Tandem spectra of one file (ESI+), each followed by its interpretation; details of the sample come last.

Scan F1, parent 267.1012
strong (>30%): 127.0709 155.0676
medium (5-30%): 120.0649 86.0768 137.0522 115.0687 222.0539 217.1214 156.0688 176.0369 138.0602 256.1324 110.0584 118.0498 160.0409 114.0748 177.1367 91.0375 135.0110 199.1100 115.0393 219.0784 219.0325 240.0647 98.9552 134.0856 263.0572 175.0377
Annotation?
Precursor loses C3H9NO2 to 176.0369. Fragments with one fitting formula: 120.0649 C4H10NO3+, 118.0498 C4H8NO3+, 115.0393 C5H7O3+. Eluted at 2.9 min.

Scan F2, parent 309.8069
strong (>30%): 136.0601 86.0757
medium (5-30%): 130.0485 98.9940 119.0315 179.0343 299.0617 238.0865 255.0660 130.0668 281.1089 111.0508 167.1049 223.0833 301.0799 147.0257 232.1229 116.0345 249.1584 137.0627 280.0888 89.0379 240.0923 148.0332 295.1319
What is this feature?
Fragments with one fitting formula: 89.0379 C7H5+. Eluted at 3.1 min.

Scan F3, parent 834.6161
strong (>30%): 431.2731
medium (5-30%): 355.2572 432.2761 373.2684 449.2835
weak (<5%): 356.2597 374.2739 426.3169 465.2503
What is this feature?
Best ion formula, uncertain: C48H84NO10+. Eluted at 4.7 min.
Peak formulas, by exact mass: 449.2835 C33H37O+; 431.2731 C33H35+

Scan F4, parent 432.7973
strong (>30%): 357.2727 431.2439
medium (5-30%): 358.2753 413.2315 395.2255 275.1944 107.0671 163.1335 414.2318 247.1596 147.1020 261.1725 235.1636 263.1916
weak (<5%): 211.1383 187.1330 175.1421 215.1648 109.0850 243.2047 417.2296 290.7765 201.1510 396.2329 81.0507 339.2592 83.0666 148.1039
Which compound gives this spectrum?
Fragments with one fitting formula: 163.1335 C8H19O3+, 147.1020 C7H15O3+. Eluted at 5.9 min.

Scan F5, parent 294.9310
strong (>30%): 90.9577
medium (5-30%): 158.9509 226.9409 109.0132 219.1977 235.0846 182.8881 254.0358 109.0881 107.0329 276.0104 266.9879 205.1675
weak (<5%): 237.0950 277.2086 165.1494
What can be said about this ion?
Reads as inorganic or metal-containing ion. Eluted at 6.6 min.

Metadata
Acquired on: maXis
Study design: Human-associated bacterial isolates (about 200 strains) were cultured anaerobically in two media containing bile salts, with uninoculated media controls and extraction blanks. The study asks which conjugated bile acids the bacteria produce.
Sample: extract: methanol; medium: reinforced clostridial medium with bile salts; method: polar C18 reverse phase, positive ESI, maXis Q-ToF; run type: medium control; time: 72 h anaerobic incubation; strain: Lactobacillus gasseri EX336960VC16
Title: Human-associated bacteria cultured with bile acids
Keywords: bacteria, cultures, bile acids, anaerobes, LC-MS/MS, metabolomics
